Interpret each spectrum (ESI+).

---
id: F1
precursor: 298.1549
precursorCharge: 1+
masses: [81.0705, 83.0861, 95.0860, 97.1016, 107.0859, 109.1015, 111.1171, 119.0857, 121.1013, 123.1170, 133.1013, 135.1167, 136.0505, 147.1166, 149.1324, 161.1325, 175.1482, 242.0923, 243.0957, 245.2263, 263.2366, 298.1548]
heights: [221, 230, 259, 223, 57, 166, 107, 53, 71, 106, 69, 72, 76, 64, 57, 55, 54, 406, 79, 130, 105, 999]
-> Mass differences fit C4H8 to 242.0923. Formula candidates: C17H20N3O2+ 0.56. Top candidate: [M+H]+ of C17H19N3O2. Under C17H20N3O2+: fragments: 242.0923 C13H12N3O2+, 161.1325 C12H17+, 149.1324 C11H17+, 147.1166 C11H15+, 136.0505 C6H6N3O+, 135.1167 C10H15+, 133.1013 C10H13+, 119.0857 C9H11+, 111.1171 C8H15+, 109.1015 C8H13+, 107.0859 C8H11+, 97.1016 C7H13+, 95.0860 C7H11+, 83.0861 C6H11+, 81.0705 C6H9+. Retention time: 5.6 min.

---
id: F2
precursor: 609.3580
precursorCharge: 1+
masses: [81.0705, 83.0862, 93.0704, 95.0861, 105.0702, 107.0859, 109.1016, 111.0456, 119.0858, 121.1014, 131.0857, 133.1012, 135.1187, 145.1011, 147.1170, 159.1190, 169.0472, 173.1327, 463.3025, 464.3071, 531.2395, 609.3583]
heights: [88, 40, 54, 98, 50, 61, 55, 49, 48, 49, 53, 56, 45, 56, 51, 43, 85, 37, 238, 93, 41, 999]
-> Mass differences fit C6H10O4 to 463.3025. Low-mass fragments fit 173.1327 C13H17+, 147.1170 C11H15+, 145.1011 C11H13+, 133.1012 C10H13+, 131.0857 C10H11+, 119.0858 C9H11+, 109.1016 C8H13+, 107.0859 C8H11+, 105.0702 C8H9+, 95.0861 C7H11+, 93.0704 C7H9+, 83.0862 C6H11+, 81.0705 C6H9+. Retention time: 5.7 min.

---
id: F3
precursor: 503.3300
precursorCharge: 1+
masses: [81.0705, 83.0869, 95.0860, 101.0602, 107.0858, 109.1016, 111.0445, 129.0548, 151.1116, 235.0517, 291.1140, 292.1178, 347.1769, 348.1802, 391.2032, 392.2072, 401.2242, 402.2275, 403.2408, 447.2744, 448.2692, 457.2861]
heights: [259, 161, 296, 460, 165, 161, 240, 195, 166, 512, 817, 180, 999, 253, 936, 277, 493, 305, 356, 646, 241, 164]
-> Formula candidates: C30H48O4P+ 0.59. Top candidate: [M+H]+ of C30H47O4P. Under C30H48O4P+: main product ions: 457.2861 C28H42O3P+, 403.2408 C24H36O3P+, 401.2242 C24H34O3P+, 391.2032 C22H32O4P+, 347.1769 C20H28O3P+, 291.1140 C16H20O3P+, 235.0517 C12H12O3P+, 151.1116 C10H15O+, 109.1016 C8H13+, 107.0858 C8H11+, 95.0860 C7H11+, 81.0705 C6H9+. Retention time: 5.9 min.

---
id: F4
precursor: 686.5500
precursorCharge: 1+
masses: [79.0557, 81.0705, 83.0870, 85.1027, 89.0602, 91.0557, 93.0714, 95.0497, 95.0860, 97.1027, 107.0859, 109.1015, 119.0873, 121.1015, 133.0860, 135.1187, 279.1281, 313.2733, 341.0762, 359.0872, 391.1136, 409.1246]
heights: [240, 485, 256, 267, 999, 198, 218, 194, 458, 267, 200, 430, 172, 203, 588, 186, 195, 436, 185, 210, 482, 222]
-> Low-mass fragments fit 109.1015 C8H13+, 107.0859 C8H11+, 95.0860 C7H11+, 95.0497 C6H7O+, 89.0602 C4H9O2+, 81.0705 C6H9+. Possible markers: 89.0602 (polyethylene glycol unit). Retention time: 5.9 min.

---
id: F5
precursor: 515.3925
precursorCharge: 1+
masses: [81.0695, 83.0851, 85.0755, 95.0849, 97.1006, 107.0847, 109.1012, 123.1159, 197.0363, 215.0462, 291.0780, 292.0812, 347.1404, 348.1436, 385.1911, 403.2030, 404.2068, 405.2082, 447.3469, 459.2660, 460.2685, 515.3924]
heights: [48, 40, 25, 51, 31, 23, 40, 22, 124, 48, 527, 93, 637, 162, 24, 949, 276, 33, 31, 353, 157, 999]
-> Composition C27H56NaO7+; not identified further. Another ion of the same compound would help confirm this. Some main peaks are unassigned, so the spectrum may be mixed. Retention time: 5.9 min.

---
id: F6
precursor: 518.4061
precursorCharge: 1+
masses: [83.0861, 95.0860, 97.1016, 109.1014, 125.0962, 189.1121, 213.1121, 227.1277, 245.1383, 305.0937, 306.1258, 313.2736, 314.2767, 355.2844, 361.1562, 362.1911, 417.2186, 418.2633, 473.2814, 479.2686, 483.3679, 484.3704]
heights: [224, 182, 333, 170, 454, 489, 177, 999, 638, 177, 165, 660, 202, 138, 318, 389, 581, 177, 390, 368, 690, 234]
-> Best ion formula, uncertain: C28H56NO7+. Retention time: 5.9 min.
Assigned peaks: 483.3679 C28H51O6+ (loss of H2O + NH3); 355.2844 C21H39O4+ (loss of C7H17NO3); 313.2736 C19H37O3+; 245.1383 C12H21O5+; 227.1277 C12H19O4+; 213.1121 C11H17O4+; 189.1121 C9H17O4+; 125.0962 C8H13O+; 109.1014 C8H13+; 97.1016 C7H13+; 95.0860 C7H11+; 83.0861 C6H11+

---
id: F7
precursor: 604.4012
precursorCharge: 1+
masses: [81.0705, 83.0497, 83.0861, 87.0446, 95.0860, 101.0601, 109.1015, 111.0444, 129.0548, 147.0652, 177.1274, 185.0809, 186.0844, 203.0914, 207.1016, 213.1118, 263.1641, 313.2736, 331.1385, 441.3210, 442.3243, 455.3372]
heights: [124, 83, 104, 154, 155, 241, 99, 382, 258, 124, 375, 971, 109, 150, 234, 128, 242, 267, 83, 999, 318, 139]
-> Best ion formula, uncertain: C31H58NO10+. Retention time: 5.7 min.
Assigned peaks: 455.3372 C26H47O6+ (loss of C5H11NO4); 441.3210 C25H45O6+ (loss of C6H13NO4); 331.1385 C15H23O8+; 313.2736 C19H37O3+; 263.1641 C16H23O3+; 213.1118 C11H17O4+; 207.1016 C12H15O3+; 203.0914 C9H15O5+; 185.0809 C9H13O4+; 177.1274 C12H17O+; 147.0652 C6H11O4+; 129.0548 C6H9O3+; 111.0444 C6H7O2+; 109.1015 C8H13+; 101.0601 C5H9O2+; 95.0860 C7H11+; 87.0446 C4H7O2+; 83.0861 C6H11+; 83.0497 C5H7O+; 81.0705 C6H9+

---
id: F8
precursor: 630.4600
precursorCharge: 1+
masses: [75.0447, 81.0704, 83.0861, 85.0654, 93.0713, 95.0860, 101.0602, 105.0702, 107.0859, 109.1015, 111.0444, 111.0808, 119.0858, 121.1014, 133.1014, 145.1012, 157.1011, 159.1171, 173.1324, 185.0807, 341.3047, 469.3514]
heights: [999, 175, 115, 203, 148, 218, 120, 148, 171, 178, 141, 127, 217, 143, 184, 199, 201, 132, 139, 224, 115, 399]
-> Low-mass fragments fit 173.1324 C13H17+, 159.1171 C12H15+, 157.1011 C12H13+, 145.1012 C11H13+, 133.1014 C10H13+, 119.0858 C9H11+, 111.0808 C7H11O+, 111.0444 C6H7O2+, 109.1015 C8H13+, 107.0859 C8H11+, 105.0702 C8H9+, 101.0602 C5H9O2+, 95.0860 C7H11+, 85.0654 C5H9O+, 83.0861 C6H11+, 81.0704 C6H9+, 75.0447 C3H7O2+. Formula candidates: C34H64NO9+ 0.21. Retention time: 5.9 min.

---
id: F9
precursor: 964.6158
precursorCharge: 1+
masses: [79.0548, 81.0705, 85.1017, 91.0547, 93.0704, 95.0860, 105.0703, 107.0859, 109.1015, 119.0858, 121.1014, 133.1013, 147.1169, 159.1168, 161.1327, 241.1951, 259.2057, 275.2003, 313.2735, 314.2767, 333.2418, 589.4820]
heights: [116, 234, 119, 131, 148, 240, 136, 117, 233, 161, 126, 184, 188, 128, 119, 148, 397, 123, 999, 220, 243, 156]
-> Low-mass fragments fit 161.1327 C12H17+, 159.1168 C12H15+, 147.1169 C11H15+, 133.1013 C10H13+, 119.0858 C9H11+, 109.1015 C8H13+, 107.0859 C8H11+, 105.0703 C8H9+, 95.0860 C7H11+, 93.0704 C7H9+, 91.0547 C7H7+, 85.1017 C6H13+, 81.0705 C6H9+, 79.0548 C6H7+. Retention time: 5.9 min.

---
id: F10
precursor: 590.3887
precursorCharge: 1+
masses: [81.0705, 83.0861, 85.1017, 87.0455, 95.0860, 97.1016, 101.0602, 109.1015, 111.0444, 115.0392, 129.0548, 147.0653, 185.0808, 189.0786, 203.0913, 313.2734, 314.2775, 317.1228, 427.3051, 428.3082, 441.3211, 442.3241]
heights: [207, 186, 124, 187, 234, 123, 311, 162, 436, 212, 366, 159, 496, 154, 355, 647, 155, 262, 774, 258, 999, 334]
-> Best ion formula, uncertain: C30H56NO10+. Retention time: 5.7 min.
Assigned peaks: 441.3211 C25H45O6+ (loss of C5H11NO4); 427.3051 C24H43O6+ (loss of C6H13NO4); 317.1228 C14H21O8+; 313.2734 C19H37O3+; 203.0913 C9H15O5+; 189.0786 C11H11NO2+•; 185.0808 C9H13O4+; 147.0653 C6H11O4+; 129.0548 C6H9O3+; 115.0392 C5H7O3+; 111.0444 C6H7O2+; 109.1015 C8H13+; 101.0602 C5H9O2+; 97.1016 C7H13+; 95.0860 C7H11+; 85.1017 C6H13+; 83.0861 C6H11+; 81.0705 C6H9+

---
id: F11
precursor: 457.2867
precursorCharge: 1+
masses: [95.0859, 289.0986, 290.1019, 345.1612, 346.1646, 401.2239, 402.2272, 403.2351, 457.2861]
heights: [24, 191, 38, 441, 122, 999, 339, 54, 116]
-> Best ion formula, uncertain: C28H42O3P+. Confidence 0.71. Retention time: 5.9 min.
Assigned peaks: 457.2861 C28H42O3P+ precursor; 401.2239 C24H34O3P+ (loss of C4H8); 345.1612 C20H26O3P+ (loss of C8H16); 289.0986 C16H18O3P+ (loss of C12H24)
Candidates for C28H41O3P [M+H]+, with the chance of each: CC(C)(C)c1cc(C(C)(C)C)c2op(O)oc3c(C(C)(C)C)cc(C(C)(C)C)cc3c2c1, p=0.27; not listed, p=0.73

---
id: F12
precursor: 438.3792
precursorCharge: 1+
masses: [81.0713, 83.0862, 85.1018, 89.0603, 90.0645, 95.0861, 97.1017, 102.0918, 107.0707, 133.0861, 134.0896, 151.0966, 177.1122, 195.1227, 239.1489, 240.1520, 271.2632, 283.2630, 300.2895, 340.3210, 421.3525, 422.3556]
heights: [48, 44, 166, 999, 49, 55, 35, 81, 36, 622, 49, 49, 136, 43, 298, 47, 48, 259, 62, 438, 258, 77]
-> Best ion formula, uncertain: C23H52NO6+. Confidence 0.51. Retention time: 5.7 min.
Assigned peaks: 421.3525 C23H49O6+ (loss of NH3); 340.3210 C21H42NO2+ (loss of C2H10O4); 239.1489 C10H23O6+ (loss of C13H29N); 195.1227 C8H19O5+; 151.0966 C6H15O4+; 95.0861 C7H11+; 85.1018 C6H13+; 83.0862 C6H11+

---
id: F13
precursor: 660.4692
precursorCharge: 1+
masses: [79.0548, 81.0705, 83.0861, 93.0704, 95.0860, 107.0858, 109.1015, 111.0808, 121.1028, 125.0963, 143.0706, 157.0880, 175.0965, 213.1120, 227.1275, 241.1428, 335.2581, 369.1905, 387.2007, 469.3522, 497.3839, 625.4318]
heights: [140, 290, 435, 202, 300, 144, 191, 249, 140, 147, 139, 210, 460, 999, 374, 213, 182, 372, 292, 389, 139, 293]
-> Best ion formula, uncertain: C35H66NO10+. Retention time: 5.9 min.
Assigned peaks: 625.4318 C35H61O9+ (loss of H2O + NH3); 497.3839 C29H53O6+ (loss of C6H13NO4); 469.3522 C27H49O6+ (loss of C8H17NO4); 387.2007 C19H31O8+; 335.2581 C21H35O3+; 227.1275 C12H19O4+; 213.1120 C11H17O4+; 175.0965 C8H15O4+; 143.0706 C7H11O3+; 125.0963 C8H13O+; 111.0808 C7H11O+; 109.1015 C8H13+; 107.0858 C8H11+; 95.0860 C7H11+; 93.0704 C7H9+; 83.0861 C6H11+; 81.0705 C6H9+; 79.0548 C6H7+

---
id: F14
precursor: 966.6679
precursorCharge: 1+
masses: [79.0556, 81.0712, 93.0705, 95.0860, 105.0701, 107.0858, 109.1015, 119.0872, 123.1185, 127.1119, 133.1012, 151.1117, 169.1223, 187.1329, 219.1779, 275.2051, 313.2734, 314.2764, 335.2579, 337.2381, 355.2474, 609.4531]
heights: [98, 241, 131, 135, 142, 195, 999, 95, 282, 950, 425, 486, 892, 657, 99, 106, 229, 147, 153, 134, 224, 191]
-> Low-mass fragments fit 133.1012 C10H13+, 109.1015 C8H13+, 107.0858 C8H11+, 105.0701 C8H9+, 95.0860 C7H11+, 93.0705 C7H9+. Retention time: 5.8 min.

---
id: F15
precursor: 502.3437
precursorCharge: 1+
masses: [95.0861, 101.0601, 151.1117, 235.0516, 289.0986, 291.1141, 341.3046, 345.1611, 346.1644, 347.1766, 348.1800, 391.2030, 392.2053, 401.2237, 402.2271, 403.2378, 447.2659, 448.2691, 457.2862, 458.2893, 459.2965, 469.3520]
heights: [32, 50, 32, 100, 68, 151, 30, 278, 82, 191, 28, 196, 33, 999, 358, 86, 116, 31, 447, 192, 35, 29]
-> Mass differences fit C2H7N to 457.2862. Low-mass fragments fit 101.0601 C5H9O2+. Retention time: 5.9 min.

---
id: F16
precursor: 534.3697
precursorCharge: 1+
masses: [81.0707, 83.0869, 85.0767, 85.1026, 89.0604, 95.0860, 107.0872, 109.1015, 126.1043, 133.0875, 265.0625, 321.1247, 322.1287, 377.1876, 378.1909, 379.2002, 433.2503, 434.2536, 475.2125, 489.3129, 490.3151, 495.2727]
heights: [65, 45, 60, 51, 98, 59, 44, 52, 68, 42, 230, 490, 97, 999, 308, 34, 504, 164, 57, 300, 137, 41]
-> Mass differences fit C2H7N to 489.3129. Low-mass fragments fit 109.1015 C8H13+, 95.0860 C7H11+, 89.0604 C4H9O2+, 85.0767 C4H9N2+, 81.0707 C6H9+. Formula candidates: C33H48N3O3+ 0.11. Retention time: 5.9 min.

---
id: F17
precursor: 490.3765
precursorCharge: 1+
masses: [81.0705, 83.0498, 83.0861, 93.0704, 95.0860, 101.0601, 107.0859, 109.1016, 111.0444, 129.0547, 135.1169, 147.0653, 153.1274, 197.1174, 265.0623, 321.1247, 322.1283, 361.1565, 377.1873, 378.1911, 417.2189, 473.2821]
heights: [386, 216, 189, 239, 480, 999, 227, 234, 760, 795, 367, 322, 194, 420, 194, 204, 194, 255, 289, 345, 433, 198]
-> Low-mass fragments fit 135.1169 C10H15+, 109.1016 C8H13+, 107.0859 C8H11+, 101.0601 C5H9O2+, 95.0860 C7H11+, 93.0704 C7H9+, 83.0861 C6H11+, 83.0498 C5H7O+, 81.0705 C6H9+. Formula candidates: C26H52NO7+ 0.20. Retention time: 5.9 min.

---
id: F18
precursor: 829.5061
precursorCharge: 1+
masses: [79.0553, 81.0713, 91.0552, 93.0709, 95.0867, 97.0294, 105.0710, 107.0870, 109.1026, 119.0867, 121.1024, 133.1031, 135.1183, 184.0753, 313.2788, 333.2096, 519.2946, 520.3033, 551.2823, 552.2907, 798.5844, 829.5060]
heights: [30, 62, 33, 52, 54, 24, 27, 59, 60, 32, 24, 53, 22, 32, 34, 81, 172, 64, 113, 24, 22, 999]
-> Best ion formula, uncertain: C45H74NaO12+. This scan alone may not settle the call. Confidence 0.74. Retention time: 5.7 min.
Assigned peaks: 829.5060 C45H74NaO12+ precursor; 552.2907 C27H45NaO10+•; 551.2823 C27H44NaO10+; 119.0867 C9H11+; 105.0710 C8H9+; 97.0294 C5H5O2+; 95.0867 C7H11+; 93.0709 C7H9+; 91.0552 C7H7+; 79.0553 C6H7+

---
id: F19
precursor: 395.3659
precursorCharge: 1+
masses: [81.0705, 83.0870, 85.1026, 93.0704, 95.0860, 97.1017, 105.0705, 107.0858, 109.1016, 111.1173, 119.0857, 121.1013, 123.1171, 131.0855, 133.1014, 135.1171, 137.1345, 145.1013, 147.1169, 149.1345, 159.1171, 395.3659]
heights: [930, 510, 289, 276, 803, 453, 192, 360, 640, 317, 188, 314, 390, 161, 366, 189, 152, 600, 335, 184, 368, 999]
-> C29H47+; most likely C29H50O2 as [M+H-2H2O]+. No structure assigned. Likely class: Steroids and steroid derivatives. Confidence 0.83. Retention time: 5.8 min.
Assigned peaks: 395.3659 C29H47+ precursor; 159.1171 C12H15+; 147.1169 C11H15+; 145.1013 C11H13+; 135.1171 C10H15+; 133.1014 C10H13+; 131.0855 C10H11+; 119.0857 C9H11+; 111.1173 C8H15+; 109.1016 C8H13+; 107.0858 C8H11+; 105.0705 C8H9+; 97.1017 C7H13+; 95.0860 C7H11+; 93.0704 C7H9+; 81.0705 C6H9+

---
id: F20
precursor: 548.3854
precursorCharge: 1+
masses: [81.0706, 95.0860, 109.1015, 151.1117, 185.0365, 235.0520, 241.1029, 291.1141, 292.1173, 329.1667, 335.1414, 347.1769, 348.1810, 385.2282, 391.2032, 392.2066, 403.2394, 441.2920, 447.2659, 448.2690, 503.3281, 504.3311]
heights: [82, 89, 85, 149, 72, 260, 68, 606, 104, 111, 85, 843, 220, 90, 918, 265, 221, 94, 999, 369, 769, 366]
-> Mass differences fit C2H7N to 503.3281. Low-mass fragments fit 109.1015 C8H13+, 95.0860 C7H11+, 81.0706 C6H9+. Retention time: 5.9 min.

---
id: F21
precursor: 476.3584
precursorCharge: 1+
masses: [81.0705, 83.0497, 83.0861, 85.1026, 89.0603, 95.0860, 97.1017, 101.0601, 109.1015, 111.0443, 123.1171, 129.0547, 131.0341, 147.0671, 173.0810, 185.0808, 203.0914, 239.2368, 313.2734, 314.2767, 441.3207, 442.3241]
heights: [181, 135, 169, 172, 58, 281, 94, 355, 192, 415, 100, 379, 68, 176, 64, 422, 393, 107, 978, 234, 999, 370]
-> Best ion formula, uncertain: C25H50NO7+. Retention time: 5.7 min.
Assigned peaks: 441.3207 C25H45O6+ (loss of H2O + NH3); 313.2734 C19H37O3+ (loss of C6H13NO4); 239.2368 C16H31O+; 203.0914 C9H15O5+; 185.0808 C9H13O4+; 173.0810 C8H13O4+; 131.0341 C5H7O4+; 129.0547 C6H9O3+; 111.0443 C6H7O2+; 109.1015 C8H13+; 101.0601 C5H9O2+; 97.1017 C7H13+; 95.0860 C7H11+; 83.0861 C6H11+; 83.0497 C5H7O+; 81.0705 C6H9+

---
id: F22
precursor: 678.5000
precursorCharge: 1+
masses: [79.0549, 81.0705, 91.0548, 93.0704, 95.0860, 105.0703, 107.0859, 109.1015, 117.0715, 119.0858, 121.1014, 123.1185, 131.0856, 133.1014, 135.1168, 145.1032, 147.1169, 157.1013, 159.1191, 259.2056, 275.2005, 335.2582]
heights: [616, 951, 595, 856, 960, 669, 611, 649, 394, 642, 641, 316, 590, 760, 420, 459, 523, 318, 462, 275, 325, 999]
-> Low-mass fragments fit 157.1013 C12H13+, 147.1169 C11H15+, 135.1168 C10H15+, 133.1014 C10H13+, 131.0856 C10H11+, 119.0858 C9H11+, 109.1015 C8H13+, 107.0859 C8H11+, 105.0703 C8H9+, 95.0860 C7H11+, 93.0704 C7H9+, 91.0548 C7H7+, 81.0705 C6H9+, 79.0549 C6H7+. Possible markers: 91.0548 (benzyl or tropylium). Retention time: 5.7 min.

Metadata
Source: Zea mays
Acquired on: Q-Exactive
Method: Q-Exactive LC-MS/MS
Health: healthy
Title: 3D-Maize I
MassIVE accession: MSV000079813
